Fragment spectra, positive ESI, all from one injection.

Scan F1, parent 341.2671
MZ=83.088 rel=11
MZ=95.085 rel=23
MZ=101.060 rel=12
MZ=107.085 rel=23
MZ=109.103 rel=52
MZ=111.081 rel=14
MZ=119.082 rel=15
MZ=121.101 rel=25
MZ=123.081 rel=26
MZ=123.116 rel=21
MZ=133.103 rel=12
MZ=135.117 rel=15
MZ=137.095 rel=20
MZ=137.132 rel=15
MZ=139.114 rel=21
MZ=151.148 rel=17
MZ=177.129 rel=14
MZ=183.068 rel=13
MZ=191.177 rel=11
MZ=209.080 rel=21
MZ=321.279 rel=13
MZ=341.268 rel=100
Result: Tentative composition C20H37O4+. A better scan would help confirm this. Eluted at 5.6 min.
Annotated peaks: m/z 95.085 C7H11+; m/z 101.060 C5H9O2+; m/z 107.085 C8H11+; m/z 111.081 C7H11O+; m/z 121.101 C9H13+; m/z 123.116 C9H15+; m/z 135.117 C10H15+; m/z 137.095 C9H13O+; m/z 137.132 C10H17+; m/z 151.148 C11H19+; m/z 177.129 C12H17O+; m/z 341.268 precursor

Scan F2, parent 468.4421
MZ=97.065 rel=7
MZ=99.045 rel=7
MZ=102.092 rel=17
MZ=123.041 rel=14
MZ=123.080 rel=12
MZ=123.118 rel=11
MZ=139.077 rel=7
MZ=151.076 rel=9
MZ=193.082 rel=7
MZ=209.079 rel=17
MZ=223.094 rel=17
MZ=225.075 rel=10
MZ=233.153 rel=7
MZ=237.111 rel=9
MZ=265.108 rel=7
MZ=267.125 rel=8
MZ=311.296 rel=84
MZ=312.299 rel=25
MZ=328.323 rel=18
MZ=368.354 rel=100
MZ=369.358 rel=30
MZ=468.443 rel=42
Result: Tentative composition C29H58NO3+. Eluted at 5.6 min.
Annotated peaks: m/z 97.065 C6H9O+; m/z 99.045 C5H7O2+; m/z 102.092 C5H12NO+; m/z 123.118 C9H15+; m/z 139.077 C8H11O2+; m/z 151.076 C9H11O2+; m/z 311.296 C20H39O2+; m/z 328.323 C20H42NO2+; m/z 368.354 C23H46NO2+; m/z 468.443 precursor

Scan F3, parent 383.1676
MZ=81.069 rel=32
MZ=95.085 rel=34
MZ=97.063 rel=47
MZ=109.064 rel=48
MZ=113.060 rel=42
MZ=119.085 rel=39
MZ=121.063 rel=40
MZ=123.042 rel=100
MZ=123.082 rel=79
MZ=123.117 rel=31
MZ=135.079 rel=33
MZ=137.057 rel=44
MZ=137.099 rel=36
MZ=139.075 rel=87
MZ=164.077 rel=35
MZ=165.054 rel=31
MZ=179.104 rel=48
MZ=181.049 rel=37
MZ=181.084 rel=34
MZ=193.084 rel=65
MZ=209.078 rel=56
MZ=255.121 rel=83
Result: Tentative composition C17H28NaO8+. A better scan would help confirm this. Eluted at 5.6 min.
Annotated peaks: m/z 81.069 C6H9+; m/z 95.085 C7H11+; m/z 97.063 C4H10NaO+; m/z 109.064 C7H9O+; m/z 113.060 C6H9O2+; m/z 119.085 C9H11+; m/z 121.063 C6H10NaO+; m/z 123.117 C9H15+; m/z 139.075 C8H11O2+; m/z 165.054 C7H10NaO3+; m/z 179.104 C9H16NaO2+; m/z 181.049 C9H9O4+; m/z 181.084 C8H14NaO3+; m/z 193.084 C9H14NaO3+; m/z 255.121 C11H20NaO5+

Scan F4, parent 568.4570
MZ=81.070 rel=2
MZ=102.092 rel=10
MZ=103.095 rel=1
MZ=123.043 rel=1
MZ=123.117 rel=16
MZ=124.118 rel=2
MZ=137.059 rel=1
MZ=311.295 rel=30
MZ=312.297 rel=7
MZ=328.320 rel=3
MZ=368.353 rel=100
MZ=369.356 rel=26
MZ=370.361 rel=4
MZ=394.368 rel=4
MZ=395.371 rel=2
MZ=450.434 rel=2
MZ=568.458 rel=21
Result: Ion C33H62NO6+, likely [M+H]+ of C33H61NO6; structure open. Eluted at 5.6 min.
Ranked candidates for C33H61NO6 [M+H]+: CCCCCCCCCCCCCCCCCC(=O)OCCN1C(C)(C)CC(OC(=O)CCC(=O)O)CC1(C)C (in silico), p=0.21; not listed, p=0.79
Annotated peaks: m/z 102.092 C5H12NO+; m/z 123.117 C9H15+; m/z 311.295 C20H39O2+; m/z 368.353 C23H46NO2+; m/z 394.368 C25H48NO2+; m/z 568.458 precursor

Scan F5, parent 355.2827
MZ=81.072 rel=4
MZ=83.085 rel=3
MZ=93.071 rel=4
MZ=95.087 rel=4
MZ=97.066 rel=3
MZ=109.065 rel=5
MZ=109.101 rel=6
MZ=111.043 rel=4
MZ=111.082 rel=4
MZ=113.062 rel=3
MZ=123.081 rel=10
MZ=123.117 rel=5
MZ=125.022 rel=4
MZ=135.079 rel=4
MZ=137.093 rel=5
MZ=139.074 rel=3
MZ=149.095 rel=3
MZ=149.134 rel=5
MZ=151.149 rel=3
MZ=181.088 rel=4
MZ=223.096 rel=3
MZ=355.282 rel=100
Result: Ion formula C21H39O4+; adduct and structure open. A better scan would help confirm this. Eluted at 5.7 min.
Annotated peaks: m/z 83.085 C6H11+; m/z 93.071 C7H9+; m/z 95.087 C7H11+; m/z 97.066 C6H9O+; m/z 109.065 C7H9O+; m/z 109.101 C8H13+; m/z 111.082 C7H11O+; m/z 123.117 C9H15+; m/z 125.022 C6H5O3+; m/z 149.095 C10H13O+; m/z 149.134 C11H17+; m/z 151.149 C11H19+; m/z 181.088 C10H13O3+; m/z 355.282 precursor

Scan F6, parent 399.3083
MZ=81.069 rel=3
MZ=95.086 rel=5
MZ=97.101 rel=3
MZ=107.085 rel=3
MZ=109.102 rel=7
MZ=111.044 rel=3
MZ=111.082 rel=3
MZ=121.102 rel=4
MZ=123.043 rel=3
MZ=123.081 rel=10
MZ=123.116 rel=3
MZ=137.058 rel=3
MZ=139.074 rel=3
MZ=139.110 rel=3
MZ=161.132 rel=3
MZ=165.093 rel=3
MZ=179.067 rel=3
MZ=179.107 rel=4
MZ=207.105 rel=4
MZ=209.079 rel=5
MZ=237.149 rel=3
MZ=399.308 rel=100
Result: Small ions: 161.132 C12H17+, 121.102 C9H13+, 111.082 C7H11O+, 109.102 C8H13+, 97.101 C7H13+, 95.086 C7H11+. No formula scored well. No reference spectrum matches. Eluted at 5.9 min.

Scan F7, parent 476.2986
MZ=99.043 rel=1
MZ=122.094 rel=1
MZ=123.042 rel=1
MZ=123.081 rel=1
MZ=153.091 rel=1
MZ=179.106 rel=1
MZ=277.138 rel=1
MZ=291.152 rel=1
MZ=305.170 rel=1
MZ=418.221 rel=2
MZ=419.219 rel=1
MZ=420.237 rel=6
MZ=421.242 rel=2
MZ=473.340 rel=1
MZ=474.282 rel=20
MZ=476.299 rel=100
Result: Tentative composition C25H43NNaO6+. A better scan would help confirm this. Eluted at 5.9 min.

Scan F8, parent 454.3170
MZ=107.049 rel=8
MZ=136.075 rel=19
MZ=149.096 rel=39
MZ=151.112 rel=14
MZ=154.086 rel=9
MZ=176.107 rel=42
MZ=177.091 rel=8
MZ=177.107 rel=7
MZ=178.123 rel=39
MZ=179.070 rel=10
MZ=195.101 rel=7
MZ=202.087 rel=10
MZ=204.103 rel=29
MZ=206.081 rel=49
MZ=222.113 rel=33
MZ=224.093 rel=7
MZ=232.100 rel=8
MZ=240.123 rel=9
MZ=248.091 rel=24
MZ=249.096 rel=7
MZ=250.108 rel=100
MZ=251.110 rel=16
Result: Tentative composition C25H44NO6+. This ion alone may not settle the call. Eluted at 5.9 min.
Annotated peaks: m/z 107.049 C7H7O+; m/z 136.075 C8H10NO+; m/z 149.096 C10H13O+; m/z 151.112 C10H15O+; m/z 154.086 C8H12NO2+; m/z 176.107 C11H14NO+; m/z 177.091 C11H13O2+; m/z 178.123 C11H16NO+; m/z 179.070 C10H11O3+; m/z 195.101 C11H15O3+; m/z 202.087 C12H12NO2+; m/z 204.103 C12H14NO2+; m/z 206.081 C11H12NO3+; m/z 222.113 C12H16NO3+; m/z 224.093 C11H14NO4+; m/z 240.123 C12H18NO4+; m/z 248.091 C13H14NO4+

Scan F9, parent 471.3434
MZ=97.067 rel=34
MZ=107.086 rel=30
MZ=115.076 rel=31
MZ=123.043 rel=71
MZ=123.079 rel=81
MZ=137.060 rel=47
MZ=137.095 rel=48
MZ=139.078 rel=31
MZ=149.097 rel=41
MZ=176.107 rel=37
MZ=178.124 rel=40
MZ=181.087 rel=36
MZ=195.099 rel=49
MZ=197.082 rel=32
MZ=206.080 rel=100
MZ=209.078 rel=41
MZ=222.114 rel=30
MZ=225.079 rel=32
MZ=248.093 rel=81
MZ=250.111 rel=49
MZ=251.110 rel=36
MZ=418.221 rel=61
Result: Tentative composition C25H47N2O6+. This ion alone may not settle the call. Eluted at 5.9 min.
Annotated peaks: m/z 107.086 C8H11+; m/z 115.076 C6H11O2+; m/z 149.097 C10H13O+; m/z 176.107 C11H14NO+; m/z 181.087 C10H13O3+; m/z 195.099 C6H15N2O5+; m/z 197.082 C10H13O4+; m/z 206.080 C11H12NO3+; m/z 222.114 C12H16NO3+; m/z 248.093 C13H14NO4+

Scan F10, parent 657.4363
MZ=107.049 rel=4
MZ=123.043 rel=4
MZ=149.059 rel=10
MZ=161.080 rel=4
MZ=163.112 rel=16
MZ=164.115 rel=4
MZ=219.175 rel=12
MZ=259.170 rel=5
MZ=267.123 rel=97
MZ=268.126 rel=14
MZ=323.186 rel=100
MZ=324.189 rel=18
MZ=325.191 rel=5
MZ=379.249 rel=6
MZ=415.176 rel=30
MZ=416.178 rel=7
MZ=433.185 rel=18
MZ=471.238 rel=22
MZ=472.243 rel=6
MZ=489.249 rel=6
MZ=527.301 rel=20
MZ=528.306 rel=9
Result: Tentatively CC(C)(C)c1cc(CCC(=O)OCC(CO)(CO)COC(=O)CCc2cc(C(C)(C)C)c(O)c(C(C)(C)C)c2)cc(C(C)(C)C)c1O (C39H60O8, [M+H]+). Likely class: Benzene and substituted derivatives. Eluted at 6.0 min.
Ranked candidates for C39H60O8 [M+H]+: CC(C)(C)c1cc(CCC(=O)OCC(CO)(CO)COC(=O)CCc2cc(C(C)(C)C)c(O)c(C(C)(C)C)c2)cc(C(C)(C)C)c1O, p=0.64; CC(C)(C)c1cc(CCC(=O)OCC(C)(COC(=O)CCc2cc(C(C)(C)C)c(O)c(C(C)(C)C)c2)C(O)O)cc(C(C)(C)C)c1O, p=0.07; not listed, p=0.29
Annotated peaks: m/z 149.059 C9H9O2+; m/z 163.112 C11H15O+; m/z 219.175 C15H23O+; m/z 259.170 C17H23O2+; m/z 267.123 C14H19O5+; m/z 323.186 C18H27O5+; m/z 379.249 C22H35O5+; m/z 415.176 C23H27O7+; m/z 433.185 C23H29O8+; m/z 471.238 C27H35O7+; m/z 489.249 C27H37O8+; m/z 527.301 C31H43O7+

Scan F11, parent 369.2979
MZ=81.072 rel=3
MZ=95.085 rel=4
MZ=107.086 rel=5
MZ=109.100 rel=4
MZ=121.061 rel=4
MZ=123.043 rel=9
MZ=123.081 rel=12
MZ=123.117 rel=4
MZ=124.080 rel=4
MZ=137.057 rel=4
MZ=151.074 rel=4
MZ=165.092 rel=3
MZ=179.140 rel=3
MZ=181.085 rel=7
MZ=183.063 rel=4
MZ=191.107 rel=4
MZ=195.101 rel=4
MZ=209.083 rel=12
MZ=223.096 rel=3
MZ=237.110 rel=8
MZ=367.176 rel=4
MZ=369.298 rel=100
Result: Small ions: 123.117 C9H15+, 107.086 C8H11+, 95.085 C7H11+. No formula scored well. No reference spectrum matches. Eluted at 6.1 min.

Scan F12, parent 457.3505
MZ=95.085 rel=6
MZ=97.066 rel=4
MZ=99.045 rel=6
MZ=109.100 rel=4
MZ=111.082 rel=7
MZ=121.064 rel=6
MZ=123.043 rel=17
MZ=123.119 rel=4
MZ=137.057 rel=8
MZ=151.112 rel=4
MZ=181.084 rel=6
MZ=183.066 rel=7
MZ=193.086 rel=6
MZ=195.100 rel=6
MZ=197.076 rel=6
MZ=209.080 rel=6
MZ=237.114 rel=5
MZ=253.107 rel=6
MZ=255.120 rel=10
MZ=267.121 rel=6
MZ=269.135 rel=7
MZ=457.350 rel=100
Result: Small ions: 99.045 C5H7O2+, 95.085 C7H11+. No formula scored well. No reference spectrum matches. Eluted at 6.1 min.

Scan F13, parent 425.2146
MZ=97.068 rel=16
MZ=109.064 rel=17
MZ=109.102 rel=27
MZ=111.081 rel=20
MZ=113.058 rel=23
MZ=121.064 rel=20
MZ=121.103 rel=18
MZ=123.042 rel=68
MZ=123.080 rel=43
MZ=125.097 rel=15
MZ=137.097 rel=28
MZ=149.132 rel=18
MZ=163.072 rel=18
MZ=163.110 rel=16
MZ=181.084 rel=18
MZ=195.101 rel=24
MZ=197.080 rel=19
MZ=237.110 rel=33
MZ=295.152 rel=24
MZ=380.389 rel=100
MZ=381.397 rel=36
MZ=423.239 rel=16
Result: Ion C20H34NaO8+, likely [M+Na]+ of C20H34O8; structure open. A better scan would help confirm this. Eluted at 6.1 min.
Annotated peaks: m/z 109.064 C7H9O+; m/z 109.102 C8H13+; m/z 111.081 C7H11O+; m/z 113.058 C4H10NaO2+; m/z 121.064 C6H10NaO+; m/z 125.097 C8H13O+; m/z 137.097 C9H13O+; m/z 149.132 C11H17+; m/z 163.110 C9H16NaO+; m/z 181.084 C8H14NaO3+; m/z 195.101 C11H15O3+; m/z 237.110 C11H18NaO4+; m/z 295.152 C14H24NaO5+

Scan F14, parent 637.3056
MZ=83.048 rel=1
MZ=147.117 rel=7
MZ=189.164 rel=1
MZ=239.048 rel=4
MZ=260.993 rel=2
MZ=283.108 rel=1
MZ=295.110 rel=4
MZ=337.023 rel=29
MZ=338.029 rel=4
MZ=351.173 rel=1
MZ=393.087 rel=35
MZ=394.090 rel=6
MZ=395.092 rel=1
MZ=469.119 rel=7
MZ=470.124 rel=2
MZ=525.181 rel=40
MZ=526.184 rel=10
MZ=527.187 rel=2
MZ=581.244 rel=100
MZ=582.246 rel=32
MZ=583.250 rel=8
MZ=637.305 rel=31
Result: Tentative composition C33H51O8P2+. Eluted at 6.1 min.
Annotated peaks: m/z 147.117 C11H15+; m/z 337.023 C11H15O8P2+; m/z 393.087 C15H23O8P2+; m/z 469.119 C21H27O8P2+; m/z 525.181 C25H35O8P2+; m/z 581.244 C29H43O8P2+ loss of C4H8; m/z 637.305 precursor

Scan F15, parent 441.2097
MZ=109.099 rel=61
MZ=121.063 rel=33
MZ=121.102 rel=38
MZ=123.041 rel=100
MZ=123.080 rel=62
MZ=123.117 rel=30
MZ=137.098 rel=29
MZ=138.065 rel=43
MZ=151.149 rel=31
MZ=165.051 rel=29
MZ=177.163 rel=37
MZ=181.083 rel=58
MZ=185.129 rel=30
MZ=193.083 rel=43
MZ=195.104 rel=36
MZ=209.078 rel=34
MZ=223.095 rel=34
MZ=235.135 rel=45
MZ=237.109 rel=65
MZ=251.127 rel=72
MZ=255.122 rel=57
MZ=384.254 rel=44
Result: Ion C20H34NaO9+, likely [M+Na]+ of C20H34O9; structure open. A better scan would help confirm this. Eluted at 6.1 min.
Annotated peaks: m/z 121.063 C6H10NaO+; m/z 121.102 C9H13+; m/z 123.117 C9H15+; m/z 151.149 C11H19+; m/z 165.051 C7H10NaO3+; m/z 181.083 C8H14NaO3+; m/z 193.083 C9H14NaO3+; m/z 223.095 C10H16NaO4+; m/z 235.135 C14H19O3+; m/z 237.109 C11H18NaO4+

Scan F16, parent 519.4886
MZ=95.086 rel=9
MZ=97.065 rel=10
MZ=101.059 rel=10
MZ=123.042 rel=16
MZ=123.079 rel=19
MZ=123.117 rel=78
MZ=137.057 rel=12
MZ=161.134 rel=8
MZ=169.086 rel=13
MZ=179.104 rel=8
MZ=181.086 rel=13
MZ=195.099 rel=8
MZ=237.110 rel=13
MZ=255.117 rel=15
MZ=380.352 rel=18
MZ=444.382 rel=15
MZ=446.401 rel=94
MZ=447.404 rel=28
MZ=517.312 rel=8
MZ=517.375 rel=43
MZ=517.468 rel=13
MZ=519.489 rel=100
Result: Ion C33H63N2O2+, likely [M+H]+ of C33H62N2O2; structure open. A better scan would help confirm this. Eluted at 6.1 min.
Ranked candidates for C33H62N2O2 [M+H]+: CCCCCCCCCCCCCCCCCCCCC1CC(=O)N(C2CC(C)(C)NC(C)(C)C2)C1=O (in silico), p=0.13; not listed, p=0.87
Annotated peaks: m/z 95.086 C7H11+; m/z 97.065 C6H9O+; m/z 101.059 C5H9O2+; m/z 123.117 C9H15+; m/z 380.352 C24H46NO2+; m/z 446.401 C29H52NO2+ loss of C4H11N; m/z 519.489 precursor

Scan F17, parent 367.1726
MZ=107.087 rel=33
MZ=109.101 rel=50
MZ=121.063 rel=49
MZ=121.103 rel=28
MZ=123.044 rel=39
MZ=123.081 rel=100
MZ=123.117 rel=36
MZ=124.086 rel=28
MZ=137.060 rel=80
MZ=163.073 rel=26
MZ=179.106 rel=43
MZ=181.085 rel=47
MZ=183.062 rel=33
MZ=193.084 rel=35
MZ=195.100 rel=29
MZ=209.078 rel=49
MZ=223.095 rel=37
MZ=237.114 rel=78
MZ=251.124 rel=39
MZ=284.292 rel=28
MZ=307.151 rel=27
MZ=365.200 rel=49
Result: Tentative composition C19H27O7+. A better scan would help confirm this. Eluted at 6.2 min.
Annotated peaks: m/z 107.087 C8H11+; m/z 109.101 C8H13+; m/z 123.117 C9H15+; m/z 179.106 C11H15O2+; m/z 237.114 C13H17O4+

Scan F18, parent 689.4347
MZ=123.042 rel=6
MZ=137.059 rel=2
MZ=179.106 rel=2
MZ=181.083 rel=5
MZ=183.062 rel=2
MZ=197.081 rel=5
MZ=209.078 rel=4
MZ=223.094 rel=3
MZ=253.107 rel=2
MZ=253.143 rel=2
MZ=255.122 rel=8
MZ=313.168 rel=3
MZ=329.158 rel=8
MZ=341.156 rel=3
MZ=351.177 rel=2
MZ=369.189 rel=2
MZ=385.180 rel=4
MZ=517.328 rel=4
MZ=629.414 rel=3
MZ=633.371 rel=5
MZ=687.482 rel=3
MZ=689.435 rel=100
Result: Mass differences fit C4H8 to 633.371, C2H4O2 to 629.414. No formula scored well. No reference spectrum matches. Eluted at 6.3 min.

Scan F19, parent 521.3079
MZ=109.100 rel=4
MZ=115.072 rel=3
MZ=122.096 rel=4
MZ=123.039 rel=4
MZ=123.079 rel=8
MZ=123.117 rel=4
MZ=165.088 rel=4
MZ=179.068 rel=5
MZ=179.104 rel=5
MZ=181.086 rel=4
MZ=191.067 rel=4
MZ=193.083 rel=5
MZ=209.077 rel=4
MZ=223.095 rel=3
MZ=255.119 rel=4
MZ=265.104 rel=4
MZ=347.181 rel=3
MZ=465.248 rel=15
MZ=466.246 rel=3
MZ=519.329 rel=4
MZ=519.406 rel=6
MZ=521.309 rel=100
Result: Ion C27H46NaO8+, likely [M+Na]+ of C27H46O8; structure open. A better scan would help confirm this. Eluted at 6.3 min.
Annotated peaks: m/z 123.117 C9H15+; m/z 165.088 C8H14NaO2+; m/z 179.068 C8H12NaO3+; m/z 179.104 C9H16NaO2+; m/z 181.086 C10H13O3+; m/z 191.067 C9H12NaO3+; m/z 193.083 C9H14NaO3+; m/z 223.095 C10H16NaO4+; m/z 265.104 C12H18NaO5+; m/z 347.181 C18H28NaO5+; m/z 465.248 C23H38NaO8+ loss of C4H8; m/z 521.309 precursor

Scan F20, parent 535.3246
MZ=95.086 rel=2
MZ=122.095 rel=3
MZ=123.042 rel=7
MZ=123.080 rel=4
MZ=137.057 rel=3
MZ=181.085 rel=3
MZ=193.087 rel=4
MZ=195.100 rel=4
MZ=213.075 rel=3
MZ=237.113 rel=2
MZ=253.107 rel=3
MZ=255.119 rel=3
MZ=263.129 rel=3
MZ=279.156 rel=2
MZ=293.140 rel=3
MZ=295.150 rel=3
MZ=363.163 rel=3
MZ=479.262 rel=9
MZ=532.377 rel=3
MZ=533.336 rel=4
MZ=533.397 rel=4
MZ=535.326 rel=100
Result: Tentative composition C28H48NaO8+. This ion alone may not settle the call. Eluted at 6.4 min.
Annotated peaks: m/z 95.086 C7H11+; m/z 181.085 C8H14NaO3+; m/z 193.087 C11H13O3+; m/z 195.100 C9H16NaO3+; m/z 237.113 C13H17O4+; m/z 263.129 C15H19O4+; m/z 279.156 C14H24NaO4+; m/z 293.140 C16H21O5+; m/z 479.262 C24H40NaO8+ loss of C4H8; m/z 535.326 precursor

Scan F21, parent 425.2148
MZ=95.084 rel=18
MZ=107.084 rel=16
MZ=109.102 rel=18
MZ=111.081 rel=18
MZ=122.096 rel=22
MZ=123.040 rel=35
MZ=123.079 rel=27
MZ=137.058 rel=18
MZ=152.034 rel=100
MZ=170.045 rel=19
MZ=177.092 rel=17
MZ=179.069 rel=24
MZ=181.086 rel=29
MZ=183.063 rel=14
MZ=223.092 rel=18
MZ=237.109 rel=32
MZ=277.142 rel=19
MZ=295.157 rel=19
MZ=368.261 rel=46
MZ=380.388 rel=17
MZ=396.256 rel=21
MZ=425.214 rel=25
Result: Ion C20H34NaO8+, likely [M+Na]+ of C20H34O8; structure open. A better scan would help confirm this. Eluted at 6.6 min.
Annotated peaks: m/z 109.102 C8H13+; m/z 111.081 C7H11O+; m/z 177.092 C11H13O2+; m/z 181.086 C10H13O3+; m/z 183.063 C7H12NaO4+; m/z 237.109 C11H18NaO4+; m/z 277.142 C14H22NaO4+; m/z 425.214 precursor

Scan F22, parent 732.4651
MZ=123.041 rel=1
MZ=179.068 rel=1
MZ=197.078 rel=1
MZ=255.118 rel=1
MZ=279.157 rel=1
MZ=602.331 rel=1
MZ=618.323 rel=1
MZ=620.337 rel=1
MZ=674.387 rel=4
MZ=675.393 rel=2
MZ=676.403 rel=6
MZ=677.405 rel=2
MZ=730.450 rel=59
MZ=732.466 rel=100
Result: Ranked ion formulas (unconfirmed): C39H67NNaO10+ 0.19. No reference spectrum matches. Eluted at 6.7 min.

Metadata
Instrument: impact HD
Preparation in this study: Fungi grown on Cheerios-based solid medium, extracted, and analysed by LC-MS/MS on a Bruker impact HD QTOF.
Material: fungal culture extract
Run type: medium control
Medium: Cheerios-based medium
Dataset: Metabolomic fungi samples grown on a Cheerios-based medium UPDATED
